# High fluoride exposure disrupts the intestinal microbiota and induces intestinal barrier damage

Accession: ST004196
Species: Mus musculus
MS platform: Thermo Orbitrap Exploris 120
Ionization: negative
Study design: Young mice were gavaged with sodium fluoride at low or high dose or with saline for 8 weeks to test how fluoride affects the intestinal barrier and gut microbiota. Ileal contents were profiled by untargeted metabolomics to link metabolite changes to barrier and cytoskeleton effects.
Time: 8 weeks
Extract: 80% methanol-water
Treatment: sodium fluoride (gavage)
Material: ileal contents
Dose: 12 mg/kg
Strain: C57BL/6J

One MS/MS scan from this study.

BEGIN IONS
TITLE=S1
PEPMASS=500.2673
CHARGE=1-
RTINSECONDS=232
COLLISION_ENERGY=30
456.265 13
420.245 9
218.114 6
214.903 7
125.873 13
111.849 6
96.960 35 HO4S-
80.965 9 HO3S-
79.957 7
65.938 5
61.988 100
55.916 17
END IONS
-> Best ion formula, uncertain: C25H42NO7S-. This scan alone may not settle the call. Estimated probability 0.73.
